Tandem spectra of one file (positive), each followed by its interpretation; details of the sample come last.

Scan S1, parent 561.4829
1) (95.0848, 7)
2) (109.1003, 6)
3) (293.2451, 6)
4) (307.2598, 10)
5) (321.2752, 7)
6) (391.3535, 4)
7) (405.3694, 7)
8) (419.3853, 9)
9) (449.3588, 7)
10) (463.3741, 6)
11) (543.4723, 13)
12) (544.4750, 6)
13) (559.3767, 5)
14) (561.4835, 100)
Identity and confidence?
Mass differences fit H2O to 543.4723. Composition C36H65O4+; not identified further. A better scan would help confirm this. Retention 411 s.

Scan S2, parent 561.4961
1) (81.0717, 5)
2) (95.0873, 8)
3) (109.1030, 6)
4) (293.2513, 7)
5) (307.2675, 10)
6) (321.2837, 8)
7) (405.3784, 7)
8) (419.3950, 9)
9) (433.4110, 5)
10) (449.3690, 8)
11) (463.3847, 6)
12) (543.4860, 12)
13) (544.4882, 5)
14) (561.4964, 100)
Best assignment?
Mass differences fit H2O to 543.4860. Retention 414 s.

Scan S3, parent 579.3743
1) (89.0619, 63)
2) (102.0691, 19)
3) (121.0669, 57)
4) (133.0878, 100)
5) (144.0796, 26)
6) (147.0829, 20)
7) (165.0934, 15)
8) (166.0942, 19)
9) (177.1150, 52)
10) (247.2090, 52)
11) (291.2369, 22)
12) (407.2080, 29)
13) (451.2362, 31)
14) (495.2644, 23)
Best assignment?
Unassigned. Retention 415 s.

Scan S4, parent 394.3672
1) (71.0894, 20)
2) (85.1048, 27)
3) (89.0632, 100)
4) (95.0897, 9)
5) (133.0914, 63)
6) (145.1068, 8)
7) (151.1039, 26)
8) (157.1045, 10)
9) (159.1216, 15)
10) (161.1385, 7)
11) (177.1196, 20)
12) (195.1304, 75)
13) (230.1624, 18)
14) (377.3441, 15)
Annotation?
Mass differences fit NH3 to 377.3441. By mass alone: 161.1385 C6H17N4O+. Retention 453 s.

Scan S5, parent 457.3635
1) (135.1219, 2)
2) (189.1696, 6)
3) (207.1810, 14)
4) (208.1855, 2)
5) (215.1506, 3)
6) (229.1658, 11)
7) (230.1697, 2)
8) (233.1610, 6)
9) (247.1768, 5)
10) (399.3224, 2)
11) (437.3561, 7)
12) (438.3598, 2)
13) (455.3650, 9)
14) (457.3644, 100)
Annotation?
Mass differences fit HF to 437.3561. Retention 457 s.

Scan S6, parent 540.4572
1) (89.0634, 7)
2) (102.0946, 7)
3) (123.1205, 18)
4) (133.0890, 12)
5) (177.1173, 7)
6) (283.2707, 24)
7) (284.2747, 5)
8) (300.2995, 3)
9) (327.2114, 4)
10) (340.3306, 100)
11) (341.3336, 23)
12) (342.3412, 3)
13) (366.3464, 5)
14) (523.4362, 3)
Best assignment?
Tentative composition C32H62NO5+. A better scan would help confirm this. Retention 465 s.

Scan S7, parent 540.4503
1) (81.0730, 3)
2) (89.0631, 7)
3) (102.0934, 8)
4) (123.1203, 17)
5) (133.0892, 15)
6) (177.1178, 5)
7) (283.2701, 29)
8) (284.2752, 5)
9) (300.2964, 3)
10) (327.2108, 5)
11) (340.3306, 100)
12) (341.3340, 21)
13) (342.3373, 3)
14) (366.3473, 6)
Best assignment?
Tentative composition C28H62NO8+. A better scan would help confirm this. Some main peaks are unassigned, so the spectrum may be mixed. Retention 466 s.

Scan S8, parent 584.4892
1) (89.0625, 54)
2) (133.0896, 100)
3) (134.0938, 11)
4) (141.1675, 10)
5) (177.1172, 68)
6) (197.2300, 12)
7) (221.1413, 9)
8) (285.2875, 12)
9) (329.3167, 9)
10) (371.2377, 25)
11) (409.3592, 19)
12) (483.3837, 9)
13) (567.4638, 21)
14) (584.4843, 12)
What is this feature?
Mass differences fit NH3 to 567.4638. Retention 471 s.

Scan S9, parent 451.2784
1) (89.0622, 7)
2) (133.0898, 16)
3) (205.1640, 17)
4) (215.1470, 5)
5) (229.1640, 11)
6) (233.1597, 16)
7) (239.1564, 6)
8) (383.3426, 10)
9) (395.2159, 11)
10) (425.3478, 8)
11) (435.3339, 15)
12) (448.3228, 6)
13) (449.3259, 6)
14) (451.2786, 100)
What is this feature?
Mass differences fit C4H8 to 395.2159. Retention 473 s.

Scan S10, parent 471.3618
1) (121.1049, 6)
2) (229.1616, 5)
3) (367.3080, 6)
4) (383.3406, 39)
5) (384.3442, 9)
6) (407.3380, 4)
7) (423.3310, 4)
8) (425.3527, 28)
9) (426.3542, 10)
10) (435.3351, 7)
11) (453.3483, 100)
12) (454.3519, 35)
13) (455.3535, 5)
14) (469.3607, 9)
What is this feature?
Mass differences fit H2O to 453.3483. Tentative composition C29H47N2O3+. A better scan would help confirm this. Retention 473 s.

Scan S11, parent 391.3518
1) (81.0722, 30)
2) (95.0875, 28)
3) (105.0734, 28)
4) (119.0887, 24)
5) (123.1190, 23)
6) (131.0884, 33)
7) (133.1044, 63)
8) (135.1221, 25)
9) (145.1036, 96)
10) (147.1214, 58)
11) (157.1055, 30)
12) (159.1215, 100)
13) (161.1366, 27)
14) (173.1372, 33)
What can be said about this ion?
No confident match or formula. Retention 476 s.

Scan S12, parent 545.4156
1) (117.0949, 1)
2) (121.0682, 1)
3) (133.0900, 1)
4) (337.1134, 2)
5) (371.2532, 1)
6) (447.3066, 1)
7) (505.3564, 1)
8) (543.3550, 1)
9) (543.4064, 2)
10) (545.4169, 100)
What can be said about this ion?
Tentative composition C32H58NaO5+. This ion alone may not settle the call. Retention 477 s.

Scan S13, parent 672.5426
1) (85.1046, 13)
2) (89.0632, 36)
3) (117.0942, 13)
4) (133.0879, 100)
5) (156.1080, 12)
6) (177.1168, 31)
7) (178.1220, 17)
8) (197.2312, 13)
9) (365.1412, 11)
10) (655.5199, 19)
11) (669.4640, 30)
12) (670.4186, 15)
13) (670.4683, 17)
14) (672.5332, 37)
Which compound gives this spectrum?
Mass differences fit NH3 to 655.5199. Tentative composition C38H74NO8+. A better scan would help confirm this. Retention 483 s.

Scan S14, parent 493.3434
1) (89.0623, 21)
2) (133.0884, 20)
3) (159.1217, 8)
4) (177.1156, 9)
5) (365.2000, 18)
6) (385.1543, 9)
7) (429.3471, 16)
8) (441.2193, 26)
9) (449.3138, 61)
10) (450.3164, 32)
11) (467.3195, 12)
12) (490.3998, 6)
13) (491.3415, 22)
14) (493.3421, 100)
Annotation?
No confident match or formula. Retention 486 s.

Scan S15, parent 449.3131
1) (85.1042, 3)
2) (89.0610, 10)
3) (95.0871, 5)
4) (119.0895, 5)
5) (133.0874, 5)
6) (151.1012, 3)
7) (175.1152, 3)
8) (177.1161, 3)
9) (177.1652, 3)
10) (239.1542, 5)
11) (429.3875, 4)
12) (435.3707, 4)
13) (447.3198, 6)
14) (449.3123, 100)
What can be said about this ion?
By mass alone: 95.0871 C7H11+, 89.0610 C4H9O2+. Often a marker: 89.0610 (polyethylene glycol unit); isomers are possible. Retention 487 s.

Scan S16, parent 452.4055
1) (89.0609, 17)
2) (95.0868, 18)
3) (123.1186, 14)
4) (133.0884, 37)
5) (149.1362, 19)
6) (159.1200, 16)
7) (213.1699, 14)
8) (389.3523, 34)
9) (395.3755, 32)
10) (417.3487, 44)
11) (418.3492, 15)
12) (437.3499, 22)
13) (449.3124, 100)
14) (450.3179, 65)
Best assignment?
By mass alone: 95.0868 C7H11+, 89.0609 C4H9O2+. Often a marker: 89.0609 (polyethylene glycol unit); isomers are possible. Retention 489 s.

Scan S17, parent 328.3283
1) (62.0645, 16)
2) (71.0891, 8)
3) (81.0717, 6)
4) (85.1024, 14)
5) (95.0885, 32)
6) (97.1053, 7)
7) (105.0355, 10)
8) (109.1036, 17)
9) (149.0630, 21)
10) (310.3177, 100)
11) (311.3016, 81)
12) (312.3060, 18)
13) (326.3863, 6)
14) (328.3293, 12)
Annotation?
Mass differences fit NH3 to 311.3016, H2O to 310.3177. By mass alone: 85.1024 C6H13+. Retention 492 s.

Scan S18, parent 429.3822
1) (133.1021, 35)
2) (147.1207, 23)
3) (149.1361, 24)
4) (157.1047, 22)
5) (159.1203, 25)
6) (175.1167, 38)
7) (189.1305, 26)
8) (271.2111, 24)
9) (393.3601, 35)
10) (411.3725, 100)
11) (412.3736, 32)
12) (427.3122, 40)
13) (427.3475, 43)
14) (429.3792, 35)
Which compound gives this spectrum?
Mass differences fit H2O to 411.3725, 2 H2O to 393.3601. Retention 496 s.

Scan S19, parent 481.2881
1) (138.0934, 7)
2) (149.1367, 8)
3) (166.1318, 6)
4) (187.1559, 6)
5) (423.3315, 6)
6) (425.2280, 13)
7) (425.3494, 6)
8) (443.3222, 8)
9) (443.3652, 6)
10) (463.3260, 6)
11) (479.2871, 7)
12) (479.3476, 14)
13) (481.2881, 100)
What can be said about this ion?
Mass differences fit C4H8 to 425.2280. Tentative composition C32H37N2O2+. A better scan would help confirm this. Retention 496 s.

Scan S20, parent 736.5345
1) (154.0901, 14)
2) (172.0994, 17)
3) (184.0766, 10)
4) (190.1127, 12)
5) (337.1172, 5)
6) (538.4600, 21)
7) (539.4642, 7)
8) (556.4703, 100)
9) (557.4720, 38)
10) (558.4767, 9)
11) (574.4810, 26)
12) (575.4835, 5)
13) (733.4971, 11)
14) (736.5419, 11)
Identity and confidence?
Mass differences fit C6H10O5 to 574.4810, C6H12O6 to 556.4703. Retention 499 s.

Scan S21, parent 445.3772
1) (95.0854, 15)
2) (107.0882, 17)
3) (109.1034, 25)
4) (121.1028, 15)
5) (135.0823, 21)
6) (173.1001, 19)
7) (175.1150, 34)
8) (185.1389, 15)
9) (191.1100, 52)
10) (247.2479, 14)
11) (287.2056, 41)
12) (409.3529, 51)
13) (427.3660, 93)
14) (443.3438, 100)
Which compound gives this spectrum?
Mass differences fit H2O to 427.3660, 2 H2O to 409.3529. By mass alone: 121.1028 C9H13+. Retention 500 s.

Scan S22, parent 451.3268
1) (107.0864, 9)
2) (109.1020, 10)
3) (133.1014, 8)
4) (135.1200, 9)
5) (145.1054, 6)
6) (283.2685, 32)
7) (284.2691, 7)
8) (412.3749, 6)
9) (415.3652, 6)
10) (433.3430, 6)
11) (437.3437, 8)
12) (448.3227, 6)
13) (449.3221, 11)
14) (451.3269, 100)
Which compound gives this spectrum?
By mass alone: 109.1020 C8H13+, 107.0864 C8H11+. Retention 506 s.

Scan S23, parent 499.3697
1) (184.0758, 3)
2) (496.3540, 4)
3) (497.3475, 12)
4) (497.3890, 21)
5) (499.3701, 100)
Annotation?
Tentative composition C30H52NaO4+. A better scan would help confirm this. Retention 507 s.

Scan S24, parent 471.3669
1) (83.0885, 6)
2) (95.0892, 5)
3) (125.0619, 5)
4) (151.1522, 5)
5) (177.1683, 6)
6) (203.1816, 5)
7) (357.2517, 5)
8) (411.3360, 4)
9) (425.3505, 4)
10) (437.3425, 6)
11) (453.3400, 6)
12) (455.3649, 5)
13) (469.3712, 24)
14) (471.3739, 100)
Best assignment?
Unassigned. Retention 510 s.

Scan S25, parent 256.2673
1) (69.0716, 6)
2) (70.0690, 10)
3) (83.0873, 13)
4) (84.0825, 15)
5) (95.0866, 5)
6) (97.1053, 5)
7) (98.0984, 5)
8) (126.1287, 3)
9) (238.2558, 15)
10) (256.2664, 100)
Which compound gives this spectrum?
Mass differences fit H2O to 238.2558. By mass alone: 126.1287 C8H16N+, 84.0825 C5H10N+, 69.0716 C5H9+. Often a marker: 84.0825 (lysine or pipecolate immonium); isomers are possible. Retention 524 s.

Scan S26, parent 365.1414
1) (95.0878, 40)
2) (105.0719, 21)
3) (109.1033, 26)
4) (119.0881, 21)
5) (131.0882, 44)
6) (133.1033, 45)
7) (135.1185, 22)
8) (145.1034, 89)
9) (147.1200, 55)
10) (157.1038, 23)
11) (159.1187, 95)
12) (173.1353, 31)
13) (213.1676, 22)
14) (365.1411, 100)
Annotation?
Ranked ion formulas (unconfirmed): C19H25O5S+ 0.33. Retention 525 s.

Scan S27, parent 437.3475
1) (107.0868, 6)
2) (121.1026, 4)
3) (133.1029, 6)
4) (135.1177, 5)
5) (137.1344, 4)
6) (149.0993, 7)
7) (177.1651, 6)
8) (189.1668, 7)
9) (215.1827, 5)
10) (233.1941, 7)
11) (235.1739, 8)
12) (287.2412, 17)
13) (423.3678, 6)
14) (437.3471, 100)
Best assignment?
By mass alone: 135.1177 C10H15+, 121.1026 C9H13+, 107.0868 C8H11+. Retention 536 s.

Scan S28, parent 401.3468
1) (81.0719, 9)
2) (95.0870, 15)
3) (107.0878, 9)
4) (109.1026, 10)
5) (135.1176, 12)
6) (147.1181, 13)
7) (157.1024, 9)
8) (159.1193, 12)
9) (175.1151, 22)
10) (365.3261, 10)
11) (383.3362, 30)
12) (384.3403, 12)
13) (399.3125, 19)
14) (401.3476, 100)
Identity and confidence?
Mass differences fit H2O to 383.3362, 2 H2O to 365.3261. By mass alone: 135.1176 C10H15+, 109.1026 C8H13+, 95.0870 C7H11+. Retention 538 s.

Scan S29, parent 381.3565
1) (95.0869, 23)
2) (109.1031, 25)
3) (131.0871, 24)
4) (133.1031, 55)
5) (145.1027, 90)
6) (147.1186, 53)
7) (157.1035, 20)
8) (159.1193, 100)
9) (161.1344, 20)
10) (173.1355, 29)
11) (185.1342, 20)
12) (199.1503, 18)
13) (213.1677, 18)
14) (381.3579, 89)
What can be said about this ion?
By mass alone: 95.0869 C7H11+. Retention 538 s.

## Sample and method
Organism or sample type: Homo sapiens
Acquired on: maXis
Preparation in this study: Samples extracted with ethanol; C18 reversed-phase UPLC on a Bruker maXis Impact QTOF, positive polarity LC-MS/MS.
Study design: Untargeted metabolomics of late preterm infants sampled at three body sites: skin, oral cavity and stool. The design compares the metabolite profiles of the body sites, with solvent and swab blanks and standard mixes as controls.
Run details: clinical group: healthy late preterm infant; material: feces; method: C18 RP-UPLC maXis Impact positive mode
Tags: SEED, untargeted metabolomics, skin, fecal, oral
